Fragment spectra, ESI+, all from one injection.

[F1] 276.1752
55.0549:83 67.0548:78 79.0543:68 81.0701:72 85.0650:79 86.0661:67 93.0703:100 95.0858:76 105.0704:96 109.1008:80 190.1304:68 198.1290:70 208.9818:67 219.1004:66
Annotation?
Ion formula C20H22N+; adduct and structure open. This scan alone may not settle the call. (p = 0.95). It comes off at 428 s.
Candidates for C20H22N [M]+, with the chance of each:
  2-[(4-tert-butylphenyl)methyl]isoquinolin-2-ium, CC(C)(C)c1ccc(C[n+]2ccc3ccccc3c2)cc1: 9%
  1-[(4-butan-2-ylphenyl)methyl]quinolin-1-ium, CCC(C)c1ccc(C[n+]2cccc3ccccc32)cc1: 3%
  1-[(4-tert-butylphenyl)methyl]quinolin-1-ium, CC(C)(C)c1ccc(C[n+]2cccc3ccccc32)cc1: 3%
  not listed: 85%
Assigned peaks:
  55.0549: C4H7+
  67.0548: C5H7+
  79.0543: C6H7+
  81.0701: C6H9+
  93.0703: C7H9+
  95.0858: C7H11+
  105.0704: C8H9+
  109.1008: C8H13+
  198.1290: C14H16N+ loss of C6H6

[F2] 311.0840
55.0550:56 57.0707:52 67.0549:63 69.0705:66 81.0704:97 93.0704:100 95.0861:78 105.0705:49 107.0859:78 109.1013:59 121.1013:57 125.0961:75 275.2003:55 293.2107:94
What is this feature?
Small ions: 109.1013 C8H13+, 107.0859 C8H11+, 105.0705 C8H9+, 95.0861 C7H11+, 93.0704 C7H9+, 81.0704 C6H9+, 69.0705 C5H9+, 67.0549 C5H7+, 57.0707 C4H9+, 55.0550 C4H7+. It comes off at 429 s.

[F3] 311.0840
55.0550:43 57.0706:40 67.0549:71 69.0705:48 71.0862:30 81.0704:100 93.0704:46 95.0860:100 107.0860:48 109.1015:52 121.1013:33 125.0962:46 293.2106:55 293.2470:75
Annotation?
Small ions: 109.1015 C8H13+, 107.0860 C8H11+, 95.0860 C7H11+, 93.0704 C7H9+, 81.0704 C6H9+, 71.0862 C5H11+, 69.0705 C5H9+, 67.0549 C5H7+, 57.0706 C4H9+, 55.0550 C4H7+. It comes off at 436 s.

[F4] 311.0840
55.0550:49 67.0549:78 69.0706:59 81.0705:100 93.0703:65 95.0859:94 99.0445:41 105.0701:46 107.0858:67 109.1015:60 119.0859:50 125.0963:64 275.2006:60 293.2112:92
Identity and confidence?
Small ions: 119.0859 C9H11+, 109.1015 C8H13+, 107.0858 C8H11+, 105.0701 C8H9+, 95.0859 C7H11+, 93.0703 C7H9+, 81.0705 C6H9+, 69.0706 C5H9+, 67.0549 C5H7+, 55.0550 C4H7+. It comes off at 432 s.

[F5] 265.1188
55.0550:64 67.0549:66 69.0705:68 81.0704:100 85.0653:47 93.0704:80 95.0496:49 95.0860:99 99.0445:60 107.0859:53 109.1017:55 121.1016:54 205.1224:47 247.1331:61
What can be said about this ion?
Ion formula C13H17N2O4+; adduct and structure open. This scan alone may not settle the call. (p = 0.93). It comes off at 437 s.
Assigned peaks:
  55.0550: C4H7+
  67.0549: C5H7+
  69.0705: C5H9+
  81.0704: C6H9+
  85.0653: C5H9O+
  93.0704: C7H9+
  95.0496: C6H7O+
  95.0860: C7H11+
  99.0445: C5H7O2+
  107.0859: C8H11+
  109.1017: C8H13+

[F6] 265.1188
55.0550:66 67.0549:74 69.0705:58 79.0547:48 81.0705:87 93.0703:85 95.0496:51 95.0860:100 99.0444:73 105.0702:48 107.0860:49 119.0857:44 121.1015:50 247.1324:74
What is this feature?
Ion formula C13H17N2O4+; adduct and structure open. This scan alone may not settle the call. (p = 0.93). It comes off at 434 s.
Assigned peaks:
  55.0550: C4H7+
  67.0549: C5H7+
  69.0705: C5H9+
  79.0547: C6H7+
  81.0705: C6H9+
  93.0703: C7H9+
  95.0496: C6H7O+
  95.0860: C7H11+
  99.0444: C5H7O2+
  105.0702: C8H9+
  107.0860: C8H11+
  119.0857: C9H11+

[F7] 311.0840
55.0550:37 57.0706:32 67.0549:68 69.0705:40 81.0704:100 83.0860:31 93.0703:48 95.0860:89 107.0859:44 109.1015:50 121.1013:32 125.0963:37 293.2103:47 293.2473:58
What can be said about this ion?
Small ions: 109.1015 C8H13+, 107.0859 C8H11+, 95.0860 C7H11+, 93.0703 C7H9+, 83.0860 C6H11+, 81.0704 C6H9+, 69.0705 C5H9+, 67.0549 C5H7+, 57.0706 C4H9+, 55.0550 C4H7+. Formula candidates: C18H16O3P+ 0.40; C19H16ClO2+ 0.36. It comes off at 435 s.

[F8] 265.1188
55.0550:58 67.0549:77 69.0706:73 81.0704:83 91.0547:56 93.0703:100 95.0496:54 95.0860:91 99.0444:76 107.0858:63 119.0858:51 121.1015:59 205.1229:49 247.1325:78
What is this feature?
Ion formula C13H17N2O4+; adduct and structure open. This scan alone may not settle the call. (p = 0.93). It comes off at 431 s.
Assigned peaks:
  55.0550: C4H7+
  67.0549: C5H7+
  69.0706: C5H9+
  81.0704: C6H9+
  91.0547: C7H7+
  93.0703: C7H9+
  95.0496: C6H7O+
  95.0860: C7H11+
  99.0444: C5H7O2+
  107.0858: C8H11+
  119.0858: C9H11+

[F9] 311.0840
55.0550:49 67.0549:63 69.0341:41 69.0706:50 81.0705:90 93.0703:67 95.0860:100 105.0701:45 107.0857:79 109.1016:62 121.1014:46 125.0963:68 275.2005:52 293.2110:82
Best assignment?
Small ions: 109.1016 C8H13+, 107.0857 C8H11+, 105.0701 C8H9+, 95.0860 C7H11+, 93.0703 C7H9+, 81.0705 C6H9+, 69.0706 C5H9+, 69.0341 C4H5O+, 67.0549 C5H7+, 55.0550 C4H7+. It comes off at 431 s.

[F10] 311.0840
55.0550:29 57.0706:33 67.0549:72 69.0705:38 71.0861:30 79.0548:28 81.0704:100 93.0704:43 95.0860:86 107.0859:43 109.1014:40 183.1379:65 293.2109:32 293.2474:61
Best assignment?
Small ions: 109.1014 C8H13+, 107.0859 C8H11+, 95.0860 C7H11+, 93.0704 C7H9+, 81.0704 C6H9+, 79.0548 C6H7+, 71.0861 C5H11+, 69.0705 C5H9+, 67.0549 C5H7+, 57.0706 C4H9+, 55.0550 C4H7+. Formula candidates: C18H16O3P+ 0.46; C19H16ClO2+ 0.15. It comes off at 439 s.

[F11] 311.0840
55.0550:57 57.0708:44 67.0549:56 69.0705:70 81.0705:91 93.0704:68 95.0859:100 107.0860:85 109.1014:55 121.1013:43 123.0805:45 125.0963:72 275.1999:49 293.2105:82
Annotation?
Small ions: 109.1014 C8H13+, 107.0860 C8H11+, 95.0859 C7H11+, 93.0704 C7H9+, 81.0705 C6H9+, 69.0705 C5H9+, 67.0549 C5H7+, 57.0708 C4H9+, 55.0550 C4H7+. Formula candidates: C18H16O3P+ 0.37; C19H16ClO2+ 0.35. It comes off at 428 s.

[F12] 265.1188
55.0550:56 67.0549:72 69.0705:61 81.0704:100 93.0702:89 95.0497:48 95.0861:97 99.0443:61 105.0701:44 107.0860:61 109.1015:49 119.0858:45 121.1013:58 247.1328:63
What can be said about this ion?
Ion formula C13H17N2O4+; adduct and structure open. This scan alone may not settle the call. (p = 0.93). It comes off at 436 s.
Assigned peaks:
  55.0550: C4H7+
  67.0549: C5H7+
  69.0705: C5H9+
  81.0704: C6H9+
  93.0702: C7H9+
  95.0497: C6H7O+
  95.0861: C7H11+
  99.0443: C5H7O2+
  105.0701: C8H9+
  107.0860: C8H11+
  109.1015: C8H13+
  119.0858: C9H11+

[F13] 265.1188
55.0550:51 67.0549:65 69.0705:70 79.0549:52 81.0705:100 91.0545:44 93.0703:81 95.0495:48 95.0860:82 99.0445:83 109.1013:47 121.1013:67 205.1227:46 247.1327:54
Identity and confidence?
Ion formula C13H17N2O4+; adduct and structure open. This scan alone may not settle the call. (p = 0.93). It comes off at 436 s.
Assigned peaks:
  55.0550: C4H7+
  67.0549: C5H7+
  69.0705: C5H9+
  79.0549: C6H7+
  81.0705: C6H9+
  91.0545: C7H7+
  93.0703: C7H9+
  95.0495: C6H7O+
  95.0860: C7H11+
  99.0445: C5H7O2+
  109.1013: C8H13+

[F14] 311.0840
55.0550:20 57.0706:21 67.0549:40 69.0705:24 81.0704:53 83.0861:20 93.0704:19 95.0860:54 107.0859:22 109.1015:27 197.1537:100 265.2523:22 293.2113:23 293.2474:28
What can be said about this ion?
Small ions: 109.1015 C8H13+, 107.0859 C8H11+, 95.0860 C7H11+, 93.0704 C7H9+, 83.0861 C6H11+, 81.0704 C6H9+, 69.0705 C5H9+, 67.0549 C5H7+, 57.0706 C4H9+, 55.0550 C4H7+. It comes off at 440 s.

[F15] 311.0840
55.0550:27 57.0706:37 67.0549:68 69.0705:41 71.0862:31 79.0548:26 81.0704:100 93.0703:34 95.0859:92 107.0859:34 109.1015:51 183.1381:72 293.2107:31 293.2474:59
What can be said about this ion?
Small ions: 109.1015 C8H13+, 107.0859 C8H11+, 95.0859 C7H11+, 93.0703 C7H9+, 81.0704 C6H9+, 79.0548 C6H7+, 71.0862 C5H11+, 69.0705 C5H9+, 67.0549 C5H7+, 57.0706 C4H9+, 55.0550 C4H7+. It comes off at 437 s.

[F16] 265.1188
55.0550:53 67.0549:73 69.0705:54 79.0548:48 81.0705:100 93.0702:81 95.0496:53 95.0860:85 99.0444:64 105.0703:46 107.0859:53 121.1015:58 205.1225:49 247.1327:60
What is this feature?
Ion C13H17N2O4+, likely [M+H]+ of C13H16N2O4; structure open. This scan alone may not settle the call. (p = 0.73). It comes off at 438 s.
Candidates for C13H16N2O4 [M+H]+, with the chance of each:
  Phenylacetylglutamine, NC(=O)CCC(NC(=O)Cc1ccccc1)C(=O)O: 23%
  not listed: 77%
Assigned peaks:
  55.0550: C4H7+
  67.0549: C5H7+
  69.0705: C5H9+
  79.0548: C6H7+
  81.0705: C6H9+
  93.0702: C7H9+
  95.0496: C6H7O+
  95.0860: C7H11+
  99.0444: C5H7O2+
  105.0703: C8H9+
  107.0859: C8H11+

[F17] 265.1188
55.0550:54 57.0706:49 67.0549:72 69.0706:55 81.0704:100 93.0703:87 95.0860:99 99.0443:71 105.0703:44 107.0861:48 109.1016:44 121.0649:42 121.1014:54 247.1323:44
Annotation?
Ion C13H17N2O4+, likely [M+H]+ of C13H16N2O4; structure open. This scan alone may not settle the call. (p = 0.73). It comes off at 440 s.
Candidates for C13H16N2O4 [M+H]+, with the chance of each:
  Phenylacetylglutamine, NC(=O)CCC(NC(=O)Cc1ccccc1)C(=O)O: 23%
  not listed: 77%
Assigned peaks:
  55.0550: C4H7+
  57.0706: C4H9+
  67.0549: C5H7+
  69.0706: C5H9+
  81.0704: C6H9+
  93.0703: C7H9+
  95.0860: C7H11+
  99.0443: C5H7O2+
  105.0703: C8H9+
  107.0861: C8H11+
  109.1016: C8H13+
  121.0649: C8H9O+

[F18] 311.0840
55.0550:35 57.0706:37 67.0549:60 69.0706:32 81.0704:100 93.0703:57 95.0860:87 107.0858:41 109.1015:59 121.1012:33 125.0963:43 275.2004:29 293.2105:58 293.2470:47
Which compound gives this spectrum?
Small ions: 109.1015 C8H13+, 107.0858 C8H11+, 95.0860 C7H11+, 93.0703 C7H9+, 81.0704 C6H9+, 69.0706 C5H9+, 67.0549 C5H7+, 57.0706 C4H9+, 55.0550 C4H7+. Formula candidates: C19H16ClO2+ 0.42; C18H16O3P+ 0.38. It comes off at 435 s.

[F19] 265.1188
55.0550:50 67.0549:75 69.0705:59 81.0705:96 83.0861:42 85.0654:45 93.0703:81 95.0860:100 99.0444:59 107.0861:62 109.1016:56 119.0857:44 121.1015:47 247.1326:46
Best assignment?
Ion C13H17N2O4+, likely [M+H]+ of C13H16N2O4; structure open. This scan alone may not settle the call. (p = 0.73). It comes off at 441 s.
Candidates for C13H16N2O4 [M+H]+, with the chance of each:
  Phenylacetylglutamine, NC(=O)CCC(NC(=O)Cc1ccccc1)C(=O)O: 23%
  not listed: 77%
Assigned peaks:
  55.0550: C4H7+
  67.0549: C5H7+
  69.0705: C5H9+
  81.0705: C6H9+
  83.0861: C6H11+
  85.0654: C5H9O+
  93.0703: C7H9+
  95.0860: C7H11+
  99.0444: C5H7O2+
  107.0861: C8H11+
  109.1016: C8H13+
  119.0857: C9H11+

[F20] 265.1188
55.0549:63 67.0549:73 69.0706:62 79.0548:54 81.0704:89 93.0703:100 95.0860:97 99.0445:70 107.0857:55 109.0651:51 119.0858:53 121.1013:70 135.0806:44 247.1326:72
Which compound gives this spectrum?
Ion formula C13H17N2O4+; adduct and structure open. This scan alone may not settle the call. (p = 0.93). It comes off at 430 s.
Assigned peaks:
  55.0549: C4H7+
  67.0549: C5H7+
  69.0706: C5H9+
  79.0548: C6H7+
  81.0704: C6H9+
  93.0703: C7H9+
  95.0860: C7H11+
  99.0445: C5H7O2+
  107.0857: C8H11+
  109.0651: C7H9O+
  119.0858: C9H11+
  135.0806: C9H11O+

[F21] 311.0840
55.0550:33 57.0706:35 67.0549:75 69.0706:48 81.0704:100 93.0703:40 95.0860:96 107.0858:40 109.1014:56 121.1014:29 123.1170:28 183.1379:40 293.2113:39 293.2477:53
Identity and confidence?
Small ions: 109.1014 C8H13+, 107.0858 C8H11+, 95.0860 C7H11+, 93.0703 C7H9+, 81.0704 C6H9+, 69.0706 C5H9+, 67.0549 C5H7+, 57.0706 C4H9+, 55.0550 C4H7+. Formula candidates: C19H16ClO2+ 0.42; C18H16O3P+ 0.39. It comes off at 436 s.

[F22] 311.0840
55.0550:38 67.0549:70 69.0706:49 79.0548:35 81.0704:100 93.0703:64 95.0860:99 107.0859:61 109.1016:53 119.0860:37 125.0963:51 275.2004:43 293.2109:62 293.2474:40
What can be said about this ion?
Small ions: 119.0860 C9H11+, 109.1016 C8H13+, 107.0859 C8H11+, 95.0860 C7H11+, 93.0703 C7H9+, 81.0704 C6H9+, 79.0548 C6H7+, 69.0706 C5H9+, 67.0549 C5H7+, 55.0550 C4H7+. Formula candidates: C19H16ClO2+ 0.42; C18H16O3P+ 0.38. It comes off at 434 s.

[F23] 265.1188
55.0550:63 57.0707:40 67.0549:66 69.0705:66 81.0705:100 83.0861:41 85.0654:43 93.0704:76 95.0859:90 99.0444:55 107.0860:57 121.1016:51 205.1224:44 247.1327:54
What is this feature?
Ion formula C13H17N2O4+; adduct and structure open. This scan alone may not settle the call. (p = 0.93). It comes off at 429 s.
Assigned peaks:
  55.0550: C4H7+
  57.0707: C4H9+
  67.0549: C5H7+
  69.0705: C5H9+
  81.0705: C6H9+
  83.0861: C6H11+
  85.0654: C5H9O+
  93.0704: C7H9+
  95.0859: C7H11+
  99.0444: C5H7O2+
  107.0860: C8H11+

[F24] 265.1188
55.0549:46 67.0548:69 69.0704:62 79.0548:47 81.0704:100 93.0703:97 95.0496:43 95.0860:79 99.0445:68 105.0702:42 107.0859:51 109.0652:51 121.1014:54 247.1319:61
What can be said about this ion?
Ion formula C13H17N2O4+; adduct and structure open. This scan alone may not settle the call. (p = 0.93). It comes off at 432 s.
Assigned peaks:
  55.0549: C4H7+
  67.0548: C5H7+
  69.0704: C5H9+
  79.0548: C6H7+
  81.0704: C6H9+
  93.0703: C7H9+
  95.0496: C6H7O+
  95.0860: C7H11+
  99.0445: C5H7O2+
  105.0702: C8H9+
  107.0859: C8H11+
  109.0652: C7H9O+

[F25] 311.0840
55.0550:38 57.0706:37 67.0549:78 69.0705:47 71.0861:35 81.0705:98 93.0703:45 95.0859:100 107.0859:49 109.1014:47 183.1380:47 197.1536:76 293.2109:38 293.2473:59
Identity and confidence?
Small ions: 109.1014 C8H13+, 107.0859 C8H11+, 95.0859 C7H11+, 93.0703 C7H9+, 81.0705 C6H9+, 71.0861 C5H11+, 69.0705 C5H9+, 67.0549 C5H7+, 57.0706 C4H9+, 55.0550 C4H7+. Formula candidates: C18H16O3P+ 0.42; C19H16ClO2+ 0.14. It comes off at 440 s.

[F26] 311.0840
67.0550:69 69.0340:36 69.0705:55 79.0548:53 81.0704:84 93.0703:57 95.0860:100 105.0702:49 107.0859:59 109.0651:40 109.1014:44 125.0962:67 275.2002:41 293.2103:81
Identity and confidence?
Small ions: 109.1014 C8H13+, 107.0859 C8H11+, 105.0702 C8H9+, 95.0860 C7H11+, 93.0703 C7H9+, 81.0704 C6H9+, 79.0548 C6H7+, 69.0705 C5H9+, 69.0340 C4H5O+, 67.0550 C5H7+. It comes off at 431 s.

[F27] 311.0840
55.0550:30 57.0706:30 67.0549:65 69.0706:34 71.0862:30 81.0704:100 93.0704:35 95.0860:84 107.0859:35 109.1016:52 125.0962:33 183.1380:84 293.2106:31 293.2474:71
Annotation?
Small ions: 109.1016 C8H13+, 107.0859 C8H11+, 95.0860 C7H11+, 93.0704 C7H9+, 81.0704 C6H9+, 71.0862 C5H11+, 69.0706 C5H9+, 67.0549 C5H7+, 57.0706 C4H9+, 55.0550 C4H7+. It comes off at 438 s.

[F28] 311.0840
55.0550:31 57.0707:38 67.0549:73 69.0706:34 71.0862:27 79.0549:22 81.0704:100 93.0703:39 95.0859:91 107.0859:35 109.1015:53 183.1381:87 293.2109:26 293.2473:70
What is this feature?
Small ions: 109.1015 C8H13+, 107.0859 C8H11+, 95.0859 C7H11+, 93.0703 C7H9+, 81.0704 C6H9+, 79.0549 C6H7+, 71.0862 C5H11+, 69.0706 C5H9+, 67.0549 C5H7+, 57.0707 C4H9+, 55.0550 C4H7+. It comes off at 438 s.

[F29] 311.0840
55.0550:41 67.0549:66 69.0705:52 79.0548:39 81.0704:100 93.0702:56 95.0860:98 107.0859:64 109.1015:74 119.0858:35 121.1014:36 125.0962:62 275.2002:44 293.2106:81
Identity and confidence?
Small ions: 119.0858 C9H11+, 109.1015 C8H13+, 107.0859 C8H11+, 95.0860 C7H11+, 93.0702 C7H9+, 81.0704 C6H9+, 79.0548 C6H7+, 69.0705 C5H9+, 67.0549 C5H7+, 55.0550 C4H7+. It comes off at 433 s.

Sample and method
Source given for the study: chemicals
MS platform: Q Exactive Plus
Preparation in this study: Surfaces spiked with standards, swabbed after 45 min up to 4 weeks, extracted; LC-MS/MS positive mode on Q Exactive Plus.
Run details: setting: Metal surface; material: phenylacetyl L-glutamine; time: 10080 min; dose: 50 uM
Project: Swabbing Project Massive Documents data
